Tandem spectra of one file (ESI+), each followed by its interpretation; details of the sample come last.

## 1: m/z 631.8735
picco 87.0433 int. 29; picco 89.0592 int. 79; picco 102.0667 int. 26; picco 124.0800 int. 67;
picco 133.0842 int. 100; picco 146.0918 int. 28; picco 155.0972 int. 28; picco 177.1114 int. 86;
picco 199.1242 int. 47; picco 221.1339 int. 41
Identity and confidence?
Low-mass fragments fit 146.0918 C5H12N3O2+, 89.0592 C4H9O2+, 87.0433 C4H7O2+. Commonly read as 89.0592 (polyethylene glycol unit), though other structures fit. No confident formula. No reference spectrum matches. RT 4.0 min.

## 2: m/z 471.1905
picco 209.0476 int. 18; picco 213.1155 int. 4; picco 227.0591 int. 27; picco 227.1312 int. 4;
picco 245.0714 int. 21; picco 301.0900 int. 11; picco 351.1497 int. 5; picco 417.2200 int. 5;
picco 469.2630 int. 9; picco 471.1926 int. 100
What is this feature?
No confident formula. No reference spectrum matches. RT 4.2 min.

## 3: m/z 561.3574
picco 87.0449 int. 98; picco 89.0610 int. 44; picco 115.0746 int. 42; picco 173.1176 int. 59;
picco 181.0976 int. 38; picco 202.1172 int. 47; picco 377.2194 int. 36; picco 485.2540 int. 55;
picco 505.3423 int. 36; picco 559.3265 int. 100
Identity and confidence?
Low-mass fragments fit 173.1176 C9H17O3+. No confident formula. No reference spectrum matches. RT 4.4 min.

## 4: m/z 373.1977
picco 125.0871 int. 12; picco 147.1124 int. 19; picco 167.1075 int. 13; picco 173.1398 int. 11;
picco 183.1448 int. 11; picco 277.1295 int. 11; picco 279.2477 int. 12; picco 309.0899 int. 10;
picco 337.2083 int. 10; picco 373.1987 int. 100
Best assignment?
Tentative composition C20H30NaO5+. A better scan would help confirm this. RT 4.5 min.

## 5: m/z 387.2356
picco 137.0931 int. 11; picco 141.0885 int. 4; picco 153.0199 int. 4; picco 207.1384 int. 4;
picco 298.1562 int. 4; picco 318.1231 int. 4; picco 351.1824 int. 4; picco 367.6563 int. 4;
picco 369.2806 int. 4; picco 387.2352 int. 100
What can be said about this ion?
No confident formula. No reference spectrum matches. RT 4.7 min.

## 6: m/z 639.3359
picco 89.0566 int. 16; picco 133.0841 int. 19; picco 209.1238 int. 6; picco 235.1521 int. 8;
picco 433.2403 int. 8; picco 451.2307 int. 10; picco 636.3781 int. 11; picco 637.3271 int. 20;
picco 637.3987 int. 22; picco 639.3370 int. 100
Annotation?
Tentative composition C31H52NaO12+. A better scan would help confirm this. RT 5.2 min.

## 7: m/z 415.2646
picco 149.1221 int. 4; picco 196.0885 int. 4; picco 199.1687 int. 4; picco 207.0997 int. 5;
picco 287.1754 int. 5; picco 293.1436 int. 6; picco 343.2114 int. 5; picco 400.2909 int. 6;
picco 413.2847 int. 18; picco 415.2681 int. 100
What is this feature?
No confident formula. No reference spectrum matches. RT 5.4 min.

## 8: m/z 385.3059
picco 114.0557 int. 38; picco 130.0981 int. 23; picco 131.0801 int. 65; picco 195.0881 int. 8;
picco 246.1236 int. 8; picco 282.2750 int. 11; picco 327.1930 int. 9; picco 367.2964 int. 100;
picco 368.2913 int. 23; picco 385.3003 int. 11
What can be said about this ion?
Tentative composition C21H41N2O4+. RT 5.5 min.
Peaks: 114.0557 C5H8NO2+; 367.2964 C21H39N2O3+ (loss of H2O)

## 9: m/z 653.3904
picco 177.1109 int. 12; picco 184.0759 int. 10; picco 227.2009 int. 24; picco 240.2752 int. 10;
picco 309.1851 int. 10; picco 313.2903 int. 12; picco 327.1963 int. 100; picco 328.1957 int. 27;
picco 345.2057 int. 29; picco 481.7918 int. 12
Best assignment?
Tentative composition C35H57O11+. RT 5.6 min.
Peaks: 227.2009 C14H27O2+; 309.1851 C21H25O2+; 327.1963 C21H27O3+; 345.2057 C21H29O4+

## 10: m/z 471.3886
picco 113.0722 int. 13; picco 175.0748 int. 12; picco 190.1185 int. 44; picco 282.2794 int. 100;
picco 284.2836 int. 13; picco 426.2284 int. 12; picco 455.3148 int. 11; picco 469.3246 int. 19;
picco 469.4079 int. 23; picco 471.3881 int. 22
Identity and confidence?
No confident formula. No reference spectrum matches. RT 5.7 min.

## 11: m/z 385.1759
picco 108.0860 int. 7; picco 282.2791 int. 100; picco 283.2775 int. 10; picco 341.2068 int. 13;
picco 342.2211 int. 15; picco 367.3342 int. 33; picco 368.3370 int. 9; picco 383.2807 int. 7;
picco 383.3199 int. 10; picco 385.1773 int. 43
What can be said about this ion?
No confident formula. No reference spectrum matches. RT 5.8 min.

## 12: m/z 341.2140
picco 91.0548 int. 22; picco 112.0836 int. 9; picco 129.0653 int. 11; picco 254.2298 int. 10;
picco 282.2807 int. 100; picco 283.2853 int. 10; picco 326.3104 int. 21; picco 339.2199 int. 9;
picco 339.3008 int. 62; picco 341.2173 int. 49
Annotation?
Low-mass fragments fit 129.0653 C5H9N2O2+, 91.0548 C7H7+. Commonly read as 91.0548 (benzyl or tropylium), though other structures fit. No confident formula. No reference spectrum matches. RT 5.9 min.

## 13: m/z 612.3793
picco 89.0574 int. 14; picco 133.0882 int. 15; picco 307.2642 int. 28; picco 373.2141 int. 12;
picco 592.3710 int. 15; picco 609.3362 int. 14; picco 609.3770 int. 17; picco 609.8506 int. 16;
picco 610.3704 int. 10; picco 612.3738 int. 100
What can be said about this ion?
Precursor loses HF to 592.3710. No confident formula. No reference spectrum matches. RT 5.9 min.

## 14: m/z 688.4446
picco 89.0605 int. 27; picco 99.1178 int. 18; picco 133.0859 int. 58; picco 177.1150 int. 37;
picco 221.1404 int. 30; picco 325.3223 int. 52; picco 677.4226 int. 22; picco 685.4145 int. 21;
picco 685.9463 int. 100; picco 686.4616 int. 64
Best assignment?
Low-mass fragments fit 133.0859 C6H13O3+. Commonly read as 133.0859 (polyethylene glycol unit), though other structures fit. No confident formula. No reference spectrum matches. RT 6.0 min.

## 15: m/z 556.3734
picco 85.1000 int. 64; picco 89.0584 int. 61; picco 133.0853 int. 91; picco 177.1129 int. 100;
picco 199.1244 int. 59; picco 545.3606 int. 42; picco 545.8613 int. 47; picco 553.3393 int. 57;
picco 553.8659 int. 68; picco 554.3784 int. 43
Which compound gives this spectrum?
No confident formula. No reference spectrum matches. RT 6.0 min.

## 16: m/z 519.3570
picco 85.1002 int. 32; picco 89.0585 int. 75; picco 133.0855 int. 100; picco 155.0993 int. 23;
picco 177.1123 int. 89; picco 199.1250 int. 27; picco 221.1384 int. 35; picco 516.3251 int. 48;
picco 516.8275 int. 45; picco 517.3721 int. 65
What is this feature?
Low-mass fragments fit 133.0855 C6H13O3+. Commonly read as 133.0855 (polyethylene glycol unit), though other structures fit. No confident formula. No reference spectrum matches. RT 6.3 min.

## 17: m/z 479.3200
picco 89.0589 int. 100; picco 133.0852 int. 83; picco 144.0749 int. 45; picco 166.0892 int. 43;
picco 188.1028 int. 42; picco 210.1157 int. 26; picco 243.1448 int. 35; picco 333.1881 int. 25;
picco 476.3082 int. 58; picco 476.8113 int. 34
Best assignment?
Low-mass fragments fit 89.0589 C4H9O2+. Commonly read as 89.0589 (polyethylene glycol unit), though other structures fit. No confident formula. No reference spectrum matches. RT 6.3 min.

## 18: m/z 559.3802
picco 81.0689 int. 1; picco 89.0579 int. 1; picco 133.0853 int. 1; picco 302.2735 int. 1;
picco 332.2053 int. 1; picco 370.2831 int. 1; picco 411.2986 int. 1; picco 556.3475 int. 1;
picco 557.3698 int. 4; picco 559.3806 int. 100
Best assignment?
Tentative composition C28H56NaO9+. A better scan would help confirm this. RT 6.8 min.

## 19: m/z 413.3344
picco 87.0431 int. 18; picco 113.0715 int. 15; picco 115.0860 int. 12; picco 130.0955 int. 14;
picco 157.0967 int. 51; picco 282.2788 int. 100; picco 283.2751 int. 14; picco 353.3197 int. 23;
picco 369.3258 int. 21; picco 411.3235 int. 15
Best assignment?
Low-mass fragments fit 157.0967 C7H13N2O2+, 115.0860 C5H11N2O+. No confident formula. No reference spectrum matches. RT 6.8 min.

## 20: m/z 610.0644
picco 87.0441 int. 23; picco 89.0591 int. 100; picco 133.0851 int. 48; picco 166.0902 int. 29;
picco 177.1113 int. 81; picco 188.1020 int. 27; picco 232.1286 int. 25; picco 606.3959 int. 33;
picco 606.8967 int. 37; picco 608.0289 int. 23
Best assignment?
Low-mass fragments fit 89.0591 C4H9O2+, 87.0441 C4H7O2+. Commonly read as 89.0591 (polyethylene glycol unit), though other structures fit. No confident formula. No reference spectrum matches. RT 7.2 min.

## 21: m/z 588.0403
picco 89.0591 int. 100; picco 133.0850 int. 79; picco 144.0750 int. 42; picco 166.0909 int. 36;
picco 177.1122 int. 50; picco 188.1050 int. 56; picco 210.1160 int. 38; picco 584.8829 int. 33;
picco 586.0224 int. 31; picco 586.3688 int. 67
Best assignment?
Low-mass fragments fit 89.0591 C4H9O2+. Commonly read as 89.0591 (polyethylene glycol unit), though other structures fit. No confident formula. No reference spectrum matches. RT 7.2 min.

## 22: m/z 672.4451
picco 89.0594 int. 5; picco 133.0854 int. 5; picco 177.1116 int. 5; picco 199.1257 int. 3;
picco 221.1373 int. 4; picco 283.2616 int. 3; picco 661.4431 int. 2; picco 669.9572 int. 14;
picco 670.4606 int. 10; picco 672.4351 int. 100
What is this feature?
Low-mass fragments fit 89.0594 C4H9O2+. Commonly read as 89.0594 (polyethylene glycol unit), though other structures fit. No confident formula. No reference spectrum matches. RT 7.4 min.

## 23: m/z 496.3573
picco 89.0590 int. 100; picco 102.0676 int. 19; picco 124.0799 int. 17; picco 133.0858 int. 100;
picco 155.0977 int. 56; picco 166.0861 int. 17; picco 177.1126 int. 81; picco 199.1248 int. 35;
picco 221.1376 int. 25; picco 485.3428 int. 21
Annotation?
Low-mass fragments fit 133.0858 C6H13O3+, 89.0590 C4H9O2+. Commonly read as 133.0858 (polyethylene glycol unit), 89.0590 (polyethylene glycol unit), though other structures fit. No confident formula. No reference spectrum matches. RT 7.5 min.

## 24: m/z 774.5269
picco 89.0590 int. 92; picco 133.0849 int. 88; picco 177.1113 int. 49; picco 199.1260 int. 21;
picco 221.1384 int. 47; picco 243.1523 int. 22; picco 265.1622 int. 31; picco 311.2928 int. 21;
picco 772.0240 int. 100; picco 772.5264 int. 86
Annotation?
Tentative composition C41H77NO10P+. This ion alone may not settle the call. RT 7.9 min.
Peaks: 311.2928 C20H39O2+

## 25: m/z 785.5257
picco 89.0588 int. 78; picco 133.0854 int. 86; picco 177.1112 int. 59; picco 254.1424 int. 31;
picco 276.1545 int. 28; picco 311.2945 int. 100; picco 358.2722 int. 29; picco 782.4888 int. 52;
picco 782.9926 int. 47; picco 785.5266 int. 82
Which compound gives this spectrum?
Low-mass fragments fit 89.0588 C4H9O2+. Commonly read as 89.0588 (polyethylene glycol unit), though other structures fit. No confident formula. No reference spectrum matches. RT 7.9 min.

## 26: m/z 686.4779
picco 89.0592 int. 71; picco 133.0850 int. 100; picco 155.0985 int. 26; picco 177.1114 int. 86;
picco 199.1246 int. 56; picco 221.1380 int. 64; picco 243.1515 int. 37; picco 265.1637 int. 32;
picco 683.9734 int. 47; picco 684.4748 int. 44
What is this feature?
Low-mass fragments fit 89.0592 C4H9O2+. Commonly read as 89.0592 (polyethylene glycol unit), though other structures fit. No confident formula. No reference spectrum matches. RT 7.9 min.

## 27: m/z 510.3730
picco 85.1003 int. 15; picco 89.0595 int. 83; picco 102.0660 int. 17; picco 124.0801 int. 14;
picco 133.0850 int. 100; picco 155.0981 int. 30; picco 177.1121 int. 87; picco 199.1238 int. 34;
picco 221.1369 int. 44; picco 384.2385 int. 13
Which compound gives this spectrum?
Low-mass fragments fit 102.0660 C3H8N3O+, 89.0595 C4H9O2+, 85.1003 C6H13+. Commonly read as 89.0595 (polyethylene glycol unit), though other structures fit. No confident formula. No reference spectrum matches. RT 8.1 min.

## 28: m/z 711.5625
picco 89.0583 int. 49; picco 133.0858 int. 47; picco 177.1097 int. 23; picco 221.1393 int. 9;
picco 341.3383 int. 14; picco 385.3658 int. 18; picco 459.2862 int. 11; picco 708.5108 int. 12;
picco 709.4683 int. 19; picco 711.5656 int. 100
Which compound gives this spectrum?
Low-mass fragments fit 133.0858 C6H13O3+. Commonly read as 133.0858 (polyethylene glycol unit), though other structures fit. No confident formula. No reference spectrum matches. RT 8.3 min.

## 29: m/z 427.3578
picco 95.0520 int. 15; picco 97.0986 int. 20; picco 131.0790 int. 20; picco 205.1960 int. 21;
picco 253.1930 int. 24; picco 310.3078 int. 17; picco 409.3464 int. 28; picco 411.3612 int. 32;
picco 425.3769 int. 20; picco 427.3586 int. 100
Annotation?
Ion formula C29H47O2+; adduct and structure open. RT 8.5 min.

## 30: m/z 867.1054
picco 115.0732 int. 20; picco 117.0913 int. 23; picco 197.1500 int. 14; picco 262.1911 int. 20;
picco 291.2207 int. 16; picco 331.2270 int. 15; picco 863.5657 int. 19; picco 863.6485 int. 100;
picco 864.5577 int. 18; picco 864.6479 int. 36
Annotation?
Low-mass fragments fit 117.0913 C6H13O2+. No confident formula. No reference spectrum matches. RT 8.6 min.
